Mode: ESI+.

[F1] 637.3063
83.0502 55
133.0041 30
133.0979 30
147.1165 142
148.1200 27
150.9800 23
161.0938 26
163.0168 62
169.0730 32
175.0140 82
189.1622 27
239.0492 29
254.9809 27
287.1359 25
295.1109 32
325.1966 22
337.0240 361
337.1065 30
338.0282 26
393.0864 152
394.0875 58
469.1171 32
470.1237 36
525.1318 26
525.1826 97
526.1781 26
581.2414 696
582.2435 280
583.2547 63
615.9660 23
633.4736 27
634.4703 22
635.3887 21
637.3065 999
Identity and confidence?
Tentative composition C33H51O8P2+. tR 426 s.
Candidates for C33H50O8P2 [M+H]+, with the chance of each: CC(C)(C)c1ccc(OP2(=O)OCC3(CO2)COP(=O)(Oc2ccc(C(C)(C)C)cc2C(C)(C)C)OC3)c(C(C)(C)C)c1, p=0.47 | not listed, p=0.53

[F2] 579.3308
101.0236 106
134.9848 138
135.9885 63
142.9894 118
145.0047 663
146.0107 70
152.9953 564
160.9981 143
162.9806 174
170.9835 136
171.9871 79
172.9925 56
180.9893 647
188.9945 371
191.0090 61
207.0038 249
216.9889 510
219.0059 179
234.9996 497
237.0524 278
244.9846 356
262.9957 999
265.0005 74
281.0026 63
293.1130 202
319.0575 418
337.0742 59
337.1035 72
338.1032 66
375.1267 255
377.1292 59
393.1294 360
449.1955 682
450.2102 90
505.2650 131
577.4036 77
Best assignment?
Peaks explained: 262.9957 C8H8O8P+, 180.9893 C4H6O6P+, 145.0047 C5H6O3P+. Tentative composition C28H52O10P+. tR 422 s.

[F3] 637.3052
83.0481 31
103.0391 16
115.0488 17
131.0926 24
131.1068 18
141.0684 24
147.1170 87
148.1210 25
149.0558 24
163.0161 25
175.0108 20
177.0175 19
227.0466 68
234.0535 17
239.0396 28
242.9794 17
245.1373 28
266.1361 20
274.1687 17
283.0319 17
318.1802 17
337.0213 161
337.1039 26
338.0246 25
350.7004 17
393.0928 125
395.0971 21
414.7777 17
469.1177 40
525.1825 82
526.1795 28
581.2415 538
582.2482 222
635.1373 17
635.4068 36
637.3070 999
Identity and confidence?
Mass differences fit C4H8 to 581.2415. Tentative composition C33H51O8P2+. tR 429 s.
Candidates for C33H50O8P2 [M+H]+, with the chance of each: CC(C)(C)c1ccc(OP2(=O)OCC3(CO2)COP(=O)(Oc2ccc(C(C)(C)C)cc2C(C)(C)C)OC3)c(C(C)(C)C)c1, p=0.47 | not listed, p=0.53

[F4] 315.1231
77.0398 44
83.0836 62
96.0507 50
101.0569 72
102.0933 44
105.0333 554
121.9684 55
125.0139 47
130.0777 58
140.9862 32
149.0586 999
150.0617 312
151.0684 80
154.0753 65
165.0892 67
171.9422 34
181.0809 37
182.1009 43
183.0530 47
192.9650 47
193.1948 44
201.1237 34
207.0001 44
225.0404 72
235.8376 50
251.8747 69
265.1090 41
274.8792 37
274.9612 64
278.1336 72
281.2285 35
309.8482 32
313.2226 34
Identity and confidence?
Tentatively Diethylene glycol dibenzoate, O=C(OCCOCCOC(=O)c1ccccc1)c1ccccc1 or a related isomer (C18H18O5, [M+H]+). A better scan would help confirm this. tR 440 s.
Candidates for C18H18O5 [M+H]+, with the chance of each: Diethylene glycol dibenzoate, O=C(OCCOCCOC(=O)c1ccccc1)c1ccccc1, p=0.39 | not listed, p=0.61

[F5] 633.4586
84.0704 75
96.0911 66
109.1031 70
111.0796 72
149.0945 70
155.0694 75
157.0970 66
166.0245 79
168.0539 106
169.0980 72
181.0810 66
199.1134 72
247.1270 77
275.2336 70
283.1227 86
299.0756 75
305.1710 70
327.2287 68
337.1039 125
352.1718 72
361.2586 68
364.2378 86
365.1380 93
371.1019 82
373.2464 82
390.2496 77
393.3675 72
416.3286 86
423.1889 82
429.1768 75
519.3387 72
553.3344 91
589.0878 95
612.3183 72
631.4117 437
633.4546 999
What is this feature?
Low-mass fragments fit 166.0245 C6H4N3O3+, 157.0970 C7H13N2O2+. tR 411 s.

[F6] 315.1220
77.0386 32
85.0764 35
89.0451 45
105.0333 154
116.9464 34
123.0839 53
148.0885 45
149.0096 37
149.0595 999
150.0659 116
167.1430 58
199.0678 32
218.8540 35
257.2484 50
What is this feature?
Tentatively Diethylene glycol dibenzoate, O=C(OCCOCCOC(=O)c1ccccc1)c1ccccc1 or a related isomer (C18H18O5, [M+H]+). A better scan would help confirm this. tR 432 s.
Candidates for C18H18O5 [M+H]+, with the chance of each: Diethylene glycol dibenzoate, O=C(OCCOCCOC(=O)c1ccccc1)c1ccccc1, p=0.35 | not listed, p=0.65

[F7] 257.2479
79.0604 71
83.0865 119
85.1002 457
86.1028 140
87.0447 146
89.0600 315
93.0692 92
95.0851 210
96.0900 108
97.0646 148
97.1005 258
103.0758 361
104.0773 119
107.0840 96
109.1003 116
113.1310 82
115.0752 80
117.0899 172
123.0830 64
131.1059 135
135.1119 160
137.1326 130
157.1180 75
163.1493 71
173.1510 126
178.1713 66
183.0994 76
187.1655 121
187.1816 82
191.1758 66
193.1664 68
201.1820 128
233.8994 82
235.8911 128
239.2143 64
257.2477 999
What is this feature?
Peaks explained: 103.0758 C5H11O2+, 97.1005 C7H13+, 85.1002 C6H13+. Composition C16H33O2+; not identified further. tR 434 s.

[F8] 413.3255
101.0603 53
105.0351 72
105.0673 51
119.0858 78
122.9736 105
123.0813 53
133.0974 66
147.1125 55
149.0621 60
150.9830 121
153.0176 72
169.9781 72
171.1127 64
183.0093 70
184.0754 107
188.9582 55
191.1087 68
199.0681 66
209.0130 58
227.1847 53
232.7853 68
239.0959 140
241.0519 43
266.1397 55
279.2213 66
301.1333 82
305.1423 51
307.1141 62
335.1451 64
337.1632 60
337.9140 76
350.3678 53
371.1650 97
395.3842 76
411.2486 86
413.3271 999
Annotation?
Low-mass fragments fit 171.1127 C8H15N2O2+, 147.1125 C6H15N2O2+, 133.0974 C5H13N2O2+, 119.0858 C9H11+. tR 416 s.

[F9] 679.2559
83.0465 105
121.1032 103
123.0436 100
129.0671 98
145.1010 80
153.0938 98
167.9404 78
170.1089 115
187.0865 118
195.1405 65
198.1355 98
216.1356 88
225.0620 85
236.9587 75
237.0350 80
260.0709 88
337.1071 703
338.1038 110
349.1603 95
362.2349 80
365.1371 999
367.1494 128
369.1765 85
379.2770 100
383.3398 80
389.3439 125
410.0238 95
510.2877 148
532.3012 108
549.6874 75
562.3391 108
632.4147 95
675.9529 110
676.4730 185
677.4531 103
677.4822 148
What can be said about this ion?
Low-mass fragments fit 145.1010 C11H13+, 123.0436 C7H7O2+. tR 415 s.

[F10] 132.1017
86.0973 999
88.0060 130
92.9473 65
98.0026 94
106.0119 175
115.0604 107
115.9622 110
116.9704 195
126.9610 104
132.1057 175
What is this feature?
Tentative composition C6H14NO2+. A better scan would help confirm this. tR 434 s.
Candidates for C6H13NO2 [M+H]+, with the chance of each: Leucine, CC(C)CC(N)C(=O)O, p=0.08 | Isoleucine, CCC(C)C(N)C(=O)O, p=0.04 | Norleucine, CCCCC(N)C(=O)O, p=0.03 | not listed, p=0.85

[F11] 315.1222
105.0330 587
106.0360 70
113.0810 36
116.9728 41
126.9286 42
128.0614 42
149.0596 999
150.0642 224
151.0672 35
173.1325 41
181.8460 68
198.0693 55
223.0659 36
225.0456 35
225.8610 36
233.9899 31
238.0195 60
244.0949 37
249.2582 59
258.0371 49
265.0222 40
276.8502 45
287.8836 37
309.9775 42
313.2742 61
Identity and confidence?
[M+H]+ of C18H18O5; best candidate, uncertain: Diethylene glycol dibenzoate, O=C(OCCOCCOC(=O)c1ccccc1)c1ccccc1. A better scan would help confirm this. tR 439 s.
Candidates for C18H18O5 [M+H]+, with the chance of each: Diethylene glycol dibenzoate, O=C(OCCOCCOC(=O)c1ccccc1)c1ccccc1, p=0.59 | not listed, p=0.41

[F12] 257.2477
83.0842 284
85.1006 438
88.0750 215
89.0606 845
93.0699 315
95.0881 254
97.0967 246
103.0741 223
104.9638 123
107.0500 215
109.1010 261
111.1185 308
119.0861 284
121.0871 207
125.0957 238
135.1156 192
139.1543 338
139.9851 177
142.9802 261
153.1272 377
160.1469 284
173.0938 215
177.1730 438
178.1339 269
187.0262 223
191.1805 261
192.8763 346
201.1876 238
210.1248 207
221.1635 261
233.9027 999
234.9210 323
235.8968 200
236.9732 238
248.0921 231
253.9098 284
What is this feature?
Not annotated. tR 433 s.

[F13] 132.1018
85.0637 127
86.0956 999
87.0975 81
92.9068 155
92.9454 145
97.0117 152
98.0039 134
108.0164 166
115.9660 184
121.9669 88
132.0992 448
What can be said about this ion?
Mass differences fit CH2O2 to 86.0956. C6H14NO2+; most likely C6H13NO2 as [M+H]+. No structure assigned. tR 438 s.

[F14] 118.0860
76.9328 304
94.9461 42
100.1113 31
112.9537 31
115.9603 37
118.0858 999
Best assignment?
Composition C5H12NO2+; not identified further. A better scan would help confirm this. tR 427 s.

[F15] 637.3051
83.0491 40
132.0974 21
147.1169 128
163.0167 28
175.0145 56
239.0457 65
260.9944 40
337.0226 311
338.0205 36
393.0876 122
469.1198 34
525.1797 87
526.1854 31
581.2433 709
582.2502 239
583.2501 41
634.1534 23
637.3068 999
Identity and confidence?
Fragments: 581.2433 C29H43O8P2+, 525.1797 C25H35O8P2+, 337.0226 C11H15O8P2+, 147.1169 C11H15+. Tentative composition C33H51O8P2+. tR 428 s.
Candidates for C33H50O8P2 [M+H]+, with the chance of each: CC(C)(C)c1ccc(OP2(=O)OCC3(CO2)COP(=O)(Oc2ccc(C(C)(C)C)cc2C(C)(C)C)OC3)c(C(C)(C)C)c1, p=0.48 | not listed, p=0.52

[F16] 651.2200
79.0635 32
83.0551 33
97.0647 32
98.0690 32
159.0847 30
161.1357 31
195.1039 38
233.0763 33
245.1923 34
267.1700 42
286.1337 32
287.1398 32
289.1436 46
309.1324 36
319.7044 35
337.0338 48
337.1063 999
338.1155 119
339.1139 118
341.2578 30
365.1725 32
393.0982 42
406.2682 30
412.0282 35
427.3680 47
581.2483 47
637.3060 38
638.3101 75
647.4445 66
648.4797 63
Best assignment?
Composition C36H36NaO10+; not identified further. A better scan would help confirm this. tR 428 s.

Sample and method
Sample origin: Homo sapiens
Acquired on: maXis
Study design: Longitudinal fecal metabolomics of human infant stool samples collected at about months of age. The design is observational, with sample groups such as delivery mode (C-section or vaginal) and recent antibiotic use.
Treatment: antibiotic use within <1 month
Clinical group: vaginal birth
Material: stool
Extract: 90% EtOH
Dataset: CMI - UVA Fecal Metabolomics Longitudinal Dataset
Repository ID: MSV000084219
